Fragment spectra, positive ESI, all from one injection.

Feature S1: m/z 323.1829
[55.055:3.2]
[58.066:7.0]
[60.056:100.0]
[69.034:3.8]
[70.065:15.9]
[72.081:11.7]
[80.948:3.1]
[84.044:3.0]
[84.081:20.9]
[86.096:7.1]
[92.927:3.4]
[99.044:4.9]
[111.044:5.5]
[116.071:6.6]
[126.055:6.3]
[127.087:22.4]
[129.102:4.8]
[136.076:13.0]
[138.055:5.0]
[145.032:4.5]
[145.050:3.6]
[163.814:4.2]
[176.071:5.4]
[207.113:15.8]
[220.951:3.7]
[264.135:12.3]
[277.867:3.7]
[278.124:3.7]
Small ions: 136.076 C8H10NO+, 127.087 C6H11N2O+, 116.071 C5H10NO2+, 111.044 C6H7O2+, 86.096 C5H12N+, 84.081 C5H10N+, 72.081 C4H10N+, 70.065 C4H8N+, 58.066 C3H8N+. Tentative formulas, best first: C14H23N6O3+ 0.29. tR 29 s.

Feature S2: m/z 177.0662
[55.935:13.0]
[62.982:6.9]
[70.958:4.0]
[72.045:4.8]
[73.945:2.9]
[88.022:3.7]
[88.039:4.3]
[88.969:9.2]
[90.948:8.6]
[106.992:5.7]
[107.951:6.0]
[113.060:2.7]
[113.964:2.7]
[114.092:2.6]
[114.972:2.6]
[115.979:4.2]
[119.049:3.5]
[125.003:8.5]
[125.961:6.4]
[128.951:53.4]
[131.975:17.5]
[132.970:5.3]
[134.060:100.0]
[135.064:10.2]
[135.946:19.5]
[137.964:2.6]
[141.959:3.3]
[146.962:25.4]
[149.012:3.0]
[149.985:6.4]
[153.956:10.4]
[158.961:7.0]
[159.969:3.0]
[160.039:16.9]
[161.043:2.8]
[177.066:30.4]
Tentative composition C9H9N2O2+. tR 39 s.

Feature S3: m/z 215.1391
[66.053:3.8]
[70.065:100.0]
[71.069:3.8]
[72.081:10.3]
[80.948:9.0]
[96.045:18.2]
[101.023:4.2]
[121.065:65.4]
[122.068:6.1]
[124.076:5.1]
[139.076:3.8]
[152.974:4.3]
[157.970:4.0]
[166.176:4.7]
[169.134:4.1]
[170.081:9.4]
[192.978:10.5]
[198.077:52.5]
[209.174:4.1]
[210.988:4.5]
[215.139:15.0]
Ion C10H19N2O3+, likely [M+H]+ of C10H18N2O3; structure open. Likely class: Carboxylic acids and derivatives. (p = 0.77). tR 47 s.
Annotated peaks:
- m/z 70.065 C4H8N+
- m/z 72.081 C4H10N+
- m/z 96.045 C5H6NO+
- m/z 101.023 C4H5O3+
- m/z 121.065 C8H9O+ (C2H10N2O2 lost)
- m/z 124.076 C7H10NO+ (C3H9NO2 lost)
- m/z 169.134 C9H17N2O+ (CH2O2 lost)
- m/z 170.081 C8H12NO3+ (C2H7N lost)
- m/z 215.139 precursor

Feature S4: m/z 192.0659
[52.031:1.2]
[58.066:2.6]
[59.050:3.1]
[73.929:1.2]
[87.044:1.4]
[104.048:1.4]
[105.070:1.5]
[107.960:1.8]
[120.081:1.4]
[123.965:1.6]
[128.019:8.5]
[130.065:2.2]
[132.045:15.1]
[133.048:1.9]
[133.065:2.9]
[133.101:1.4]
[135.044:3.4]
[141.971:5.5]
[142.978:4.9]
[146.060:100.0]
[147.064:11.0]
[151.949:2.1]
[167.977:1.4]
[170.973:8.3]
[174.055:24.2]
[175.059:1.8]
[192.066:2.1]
[M+H]+ of C10H9NO3; best candidate, uncertain: (2-oxo-2,3-dihydro-1H-indol-3-yl)acetic acid, O=C(O)CC1C(O)=Nc2ccccc21. (p = 0.59). tR 109 s.
Annotated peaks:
- m/z 132.045 C8H6NO+ (C2H4O2 lost)
- m/z 146.060 C9H8NO+ (CH2O2 lost)
- m/z 174.055 C10H8NO2+ (H2O lost)
- m/z 192.066 precursor
Possible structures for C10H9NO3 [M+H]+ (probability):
- (2-oxo-2,3-dihydro-1H-indol-3-yl)acetic acid, O=C(O)CC1C(O)=Nc2ccccc21: 59%
- 5-hydroxyindole-3-acetic acid, O=C(O)Cc1c[nH]c2ccc(O)cc12: 5%
- none of these: 36%

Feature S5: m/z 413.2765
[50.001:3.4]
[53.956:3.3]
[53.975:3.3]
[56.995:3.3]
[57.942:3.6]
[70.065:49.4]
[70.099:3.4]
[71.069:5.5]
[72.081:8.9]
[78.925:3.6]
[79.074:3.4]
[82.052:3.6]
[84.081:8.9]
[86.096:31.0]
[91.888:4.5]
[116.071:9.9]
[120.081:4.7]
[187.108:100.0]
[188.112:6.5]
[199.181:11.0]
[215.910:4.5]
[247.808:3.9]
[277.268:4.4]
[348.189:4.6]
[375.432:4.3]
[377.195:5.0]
Tentatively CCC(C)C(NC(=O)C(N)CC(C)C)C(=O)N1CCCC1C(=O)NC(C)C(=O)O or a related isomer (C20H36N4O5, [M+H]+). Likely class: Polypeptides. (p = 0.52). tR 137 s.
Annotated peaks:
- m/z 70.065 C4H8N+
- m/z 72.081 C4H10N+
- m/z 84.081 C5H10N+
- m/z 86.096 C5H12N+
- m/z 116.071 C5H10NO2+
- m/z 120.081 C8H10N+
- m/z 187.108 C8H15N2O3+
- m/z 199.181 C11H23N2O+
Possible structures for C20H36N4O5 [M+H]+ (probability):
- CCC(C)C(NC(=O)C(N)CC(C)C)C(=O)N1CCCC1C(=O)NC(C)C(=O)O: 18%
- CCC(C)C(N)C(=O)NC(C(=O)N1CCCC1C(=O)NC(C)C(=O)O)C(C)CC (in silico): 6%
- none of these: 76%

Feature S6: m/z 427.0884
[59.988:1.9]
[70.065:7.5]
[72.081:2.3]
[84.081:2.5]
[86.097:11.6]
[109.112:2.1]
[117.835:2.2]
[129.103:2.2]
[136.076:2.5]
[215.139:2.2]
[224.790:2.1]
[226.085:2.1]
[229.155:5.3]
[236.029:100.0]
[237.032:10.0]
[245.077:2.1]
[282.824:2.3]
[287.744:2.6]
Small ions: 86.097 C5H12N+, 70.065 C4H8N+. Tentative formulas, best first: C12H25KN2O10P+ 0.19. tR 146 s.

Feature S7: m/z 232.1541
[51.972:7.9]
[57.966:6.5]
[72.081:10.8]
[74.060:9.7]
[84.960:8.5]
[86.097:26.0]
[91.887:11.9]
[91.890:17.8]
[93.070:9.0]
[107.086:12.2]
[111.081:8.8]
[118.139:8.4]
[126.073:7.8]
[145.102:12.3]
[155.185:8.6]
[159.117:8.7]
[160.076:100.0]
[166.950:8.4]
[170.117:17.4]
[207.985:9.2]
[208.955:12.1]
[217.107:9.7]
Ion formula C11H22NO4+; adduct and structure open. This scan alone may not settle the call. Much of the strong signal is not assigned to this ion. tR 147 s.

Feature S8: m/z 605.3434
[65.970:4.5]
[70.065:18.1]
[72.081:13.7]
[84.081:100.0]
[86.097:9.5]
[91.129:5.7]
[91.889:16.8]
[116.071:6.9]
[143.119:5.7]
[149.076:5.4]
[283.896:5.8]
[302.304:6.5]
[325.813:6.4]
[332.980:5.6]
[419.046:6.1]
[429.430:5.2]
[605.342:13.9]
Small ions: 116.071 C5H10NO2+, 86.097 C5H12N+, 84.081 C5H10N+, 72.081 C4H10N+, 70.065 C4H8N+. Tentative formulas, best first: C32H49N2O9+ 0.14. tR 171 s.

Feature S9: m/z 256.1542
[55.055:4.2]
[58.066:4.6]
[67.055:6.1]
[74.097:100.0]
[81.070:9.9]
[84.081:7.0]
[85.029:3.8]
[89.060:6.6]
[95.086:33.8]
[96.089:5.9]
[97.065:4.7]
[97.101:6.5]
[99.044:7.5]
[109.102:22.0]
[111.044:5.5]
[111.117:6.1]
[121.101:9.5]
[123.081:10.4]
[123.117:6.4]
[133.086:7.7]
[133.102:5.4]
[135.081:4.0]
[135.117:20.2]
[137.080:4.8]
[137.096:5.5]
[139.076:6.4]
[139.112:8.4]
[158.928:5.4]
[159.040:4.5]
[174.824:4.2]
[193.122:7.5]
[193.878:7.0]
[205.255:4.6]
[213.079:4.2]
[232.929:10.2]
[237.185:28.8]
Tentative composition C13H22NO4+. Another ion of the same compound would help confirm this. (p = 0.55). tR 190 s.
Annotated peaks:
- m/z 55.055 C4H7+
- m/z 58.066 C3H8N+
- m/z 67.055 C5H7+
- m/z 74.097 C4H12N+
- m/z 81.070 C6H9+
- m/z 84.081 C5H10N+
- m/z 89.060 C4H9O2+
- m/z 95.086 C7H11+
- m/z 97.065 C6H9O+
- m/z 97.101 C7H13+
- m/z 99.044 C5H7O2+
- m/z 109.102 C8H13+
- m/z 111.044 C6H7O2+
- m/z 111.117 C8H15+
- m/z 121.101 C9H13+
- m/z 123.081 C8H11O+
- m/z 123.117 C9H15+
- m/z 133.086 C6H13O3+
- m/z 133.102 C10H13+
- m/z 135.117 C10H15+
- m/z 137.096 C9H13O+
- m/z 139.076 C8H11O2+
- m/z 139.112 C9H15O+
- m/z 193.122 C12H17O2+ (CH5NO2 lost)

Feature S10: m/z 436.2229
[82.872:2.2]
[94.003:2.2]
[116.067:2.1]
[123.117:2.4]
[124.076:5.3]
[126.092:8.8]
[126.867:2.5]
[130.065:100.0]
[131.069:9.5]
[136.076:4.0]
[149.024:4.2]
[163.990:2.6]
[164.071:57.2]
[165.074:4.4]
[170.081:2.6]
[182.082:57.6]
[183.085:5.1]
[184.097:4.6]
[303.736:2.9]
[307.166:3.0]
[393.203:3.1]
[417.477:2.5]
Tentative composition C25H30N3O4+. (p = 0.66). tR 219 s.
Annotated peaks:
- m/z 124.076 C7H10NO+
- m/z 126.092 C7H12NO+
- m/z 130.065 C9H8N+
- m/z 136.076 C8H10NO+
- m/z 149.024 C8H5O3+
- m/z 164.071 C9H10NO2+
- m/z 182.082 C9H12NO3+
- m/z 184.097 C9H14NO3+

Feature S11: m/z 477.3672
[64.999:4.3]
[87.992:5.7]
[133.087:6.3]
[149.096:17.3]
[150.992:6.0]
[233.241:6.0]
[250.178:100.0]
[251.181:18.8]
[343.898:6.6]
Ion C26H50N2NaO4+, likely [2M+Na]+ of C13H25NO2; structure open. Another ion of the same compound would help confirm this. (p = 0.73). tR 250 s.
Annotated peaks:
- m/z 149.096 C10H13O+
- m/z 250.178 C13H25NNaO2+

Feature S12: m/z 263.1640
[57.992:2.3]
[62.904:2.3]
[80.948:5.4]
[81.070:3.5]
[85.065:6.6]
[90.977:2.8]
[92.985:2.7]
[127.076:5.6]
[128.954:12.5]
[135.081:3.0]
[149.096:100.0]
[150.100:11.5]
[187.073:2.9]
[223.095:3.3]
Tentative formulas, best first: C16H23O3+ 0.59. Under C16H23O3+: fragments: 149.096 C10H13O+, 127.076 C7H11O2+, 85.065 C5H9O+. tR 276 s.

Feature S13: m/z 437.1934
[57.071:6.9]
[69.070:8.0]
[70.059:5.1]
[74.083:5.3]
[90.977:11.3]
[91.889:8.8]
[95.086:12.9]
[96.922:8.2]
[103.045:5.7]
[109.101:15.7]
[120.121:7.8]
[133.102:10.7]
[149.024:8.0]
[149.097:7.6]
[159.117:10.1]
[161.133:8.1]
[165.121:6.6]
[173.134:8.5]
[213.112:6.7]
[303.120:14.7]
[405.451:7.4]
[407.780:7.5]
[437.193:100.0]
Tentative composition C24H30NaO6+. (p = 0.74). tR 316 s.
Annotated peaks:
- m/z 57.071 C4H9+
- m/z 69.070 C5H9+
- m/z 95.086 C7H11+
- m/z 109.101 C8H13+
- m/z 133.102 C10H13+
- m/z 149.024 C8H5O3+
- m/z 149.097 C10H13O+
- m/z 159.117 C12H15+
- m/z 161.133 C12H17+
- m/z 173.134 C13H17+
- m/z 213.112 C11H17O4+
- m/z 303.120 C15H20NaO5+
- m/z 437.193 precursor

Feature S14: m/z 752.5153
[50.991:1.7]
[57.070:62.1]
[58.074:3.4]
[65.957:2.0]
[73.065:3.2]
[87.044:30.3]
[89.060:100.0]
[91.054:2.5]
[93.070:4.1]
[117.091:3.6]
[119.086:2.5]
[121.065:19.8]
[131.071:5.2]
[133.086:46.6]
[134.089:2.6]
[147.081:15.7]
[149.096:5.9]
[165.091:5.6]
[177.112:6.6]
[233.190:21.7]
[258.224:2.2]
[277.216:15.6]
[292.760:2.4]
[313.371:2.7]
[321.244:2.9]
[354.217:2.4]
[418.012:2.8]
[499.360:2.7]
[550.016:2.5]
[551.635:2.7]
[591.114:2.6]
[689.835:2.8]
Likely CC(C)(C)CC(C)(C)c1ccc(OCCOCCOCCOCCOCCOCCOCCOCCOCCOCCOCCOCCO)cc1 (C38H70O13, [M+NH4]+). Likely class: Benzene and substituted derivatives. (p = 0.75). tR 325 s.
Annotated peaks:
- m/z 57.070 C4H9+ (piece *C(C)(C)C)
- m/z 87.044 C4H7O2+
- m/z 89.060 C4H9O2+ (piece *CCOCCO)
- m/z 93.070 C7H9+
- m/z 121.065 C8H9O+
- m/z 131.071 C6H11O3+
- m/z 133.086 C6H13O3+ (piece *CCOCCOCCO)
- m/z 147.081 C10H11O+
- m/z 149.096 C10H13O+
- m/z 165.091 C10H13O2+
- m/z 177.112 C8H17O4+ (piece *CCOCCOCCOCCO)
- m/z 233.190 C16H25O+ (piece *CCOc1ccc(C(C)(C)CC(C)(C)C)cc1)
- m/z 277.216 C18H29O2+ (piece *CCOCCOc1ccc(C(C)(C)CC(C)(C)C)cc1)
Possible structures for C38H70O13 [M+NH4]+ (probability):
- CC(C)(C)CC(C)(C)c1ccc(OCCOCCOCCOCCOCCOCCOCCOCCOCCOCCOCCOCCO)cc1: 75%
- CCCCCCCCc1ccc(OCCOCCOCCOCCOCCOCCOCCOCCOCCOCCOCCOCCO)cc1: 4%
- none of these: 21%

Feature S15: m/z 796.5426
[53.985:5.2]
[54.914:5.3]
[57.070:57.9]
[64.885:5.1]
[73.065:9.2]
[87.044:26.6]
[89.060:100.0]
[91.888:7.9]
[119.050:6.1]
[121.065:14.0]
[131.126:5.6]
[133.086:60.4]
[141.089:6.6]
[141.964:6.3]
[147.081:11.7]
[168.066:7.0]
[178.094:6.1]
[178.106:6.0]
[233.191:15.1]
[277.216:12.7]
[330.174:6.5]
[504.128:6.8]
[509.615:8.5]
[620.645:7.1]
Ion C40H78NO14+, likely [M+NH4]+ of C40H74O14; structure open. (p = 0.86). tR 325 s.
Annotated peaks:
- m/z 57.070 C4H9+
- m/z 73.065 C4H9O+
- m/z 87.044 C4H7O2+
- m/z 89.060 C4H9O2+
- m/z 119.050 C8H7O+
- m/z 121.065 C8H9O+
- m/z 133.086 C6H13O3+
- m/z 147.081 C10H11O+
- m/z 168.066 C8H10NO3+
- m/z 233.191 C16H25O+
- m/z 277.216 C18H29O2+
Possible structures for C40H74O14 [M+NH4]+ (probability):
- Triton X-100.13, CC(C)(C)CC(C)(C)c1ccc(OCCOCCOCCOCCOCCOCCOCCOCCOCCOCCOCCOCCOCCO)cc1: 49%
- CCCCCCCCc1ccc(OCCOCCOCCOCCOCCOCCOCCOCCOCCOCCOCCOCCOCCO)cc1: 20%
- none of these: 31%

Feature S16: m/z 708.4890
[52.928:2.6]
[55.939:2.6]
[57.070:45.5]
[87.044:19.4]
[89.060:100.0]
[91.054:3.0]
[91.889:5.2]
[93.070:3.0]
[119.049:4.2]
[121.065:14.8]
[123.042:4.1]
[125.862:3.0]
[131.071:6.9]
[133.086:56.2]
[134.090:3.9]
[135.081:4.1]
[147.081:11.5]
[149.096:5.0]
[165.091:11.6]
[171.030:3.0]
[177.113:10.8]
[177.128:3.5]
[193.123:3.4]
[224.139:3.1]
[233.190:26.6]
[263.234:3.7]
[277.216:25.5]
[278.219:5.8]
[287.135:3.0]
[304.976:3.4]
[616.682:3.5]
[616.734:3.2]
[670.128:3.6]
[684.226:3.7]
Likely Octoxynol-11, CC(C)(C)CC(C)(C)c1ccc(OCCOCCOCCOCCOCCOCCOCCOCCOCCOCCOCCO)cc1 (C36H66O12, [M+NH4]+). Likely class: Benzene and substituted derivatives. (p = 0.74). tR 326 s.
Annotated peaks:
- m/z 57.070 C4H9+ (piece *C(C)(C)C)
- m/z 87.044 C4H7O2+
- m/z 89.060 C4H9O2+ (piece *CCOCCO)
- m/z 119.049 C8H7O+
- m/z 121.065 C8H9O+
- m/z 131.071 C6H11O3+
- m/z 133.086 C6H13O3+ (piece *CCOCCOCCO)
- m/z 135.081 C9H11O+
- m/z 147.081 C10H11O+
- m/z 149.096 C10H13O+
- m/z 165.091 C10H13O2+
- m/z 177.113 C8H17O4+ (piece *CCOCCOCCOCCO)
- m/z 233.190 C16H25O+ (piece *CCOc1ccc(C(C)(C)CC(C)(C)C)cc1)
- m/z 277.216 C18H29O2+ (piece *CCOCCOc1ccc(C(C)(C)CC(C)(C)C)cc1)
Possible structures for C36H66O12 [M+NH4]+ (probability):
- Octoxynol-11, CC(C)(C)CC(C)(C)c1ccc(OCCOCCOCCOCCOCCOCCOCCOCCOCCOCCOCCO)cc1: 74%
- CCCCCCCCc1ccc(OCCOCCOCCOCCOCCOCCOCCOCCOCCOCCOCCO)cc1: 3%
- none of these: 23%

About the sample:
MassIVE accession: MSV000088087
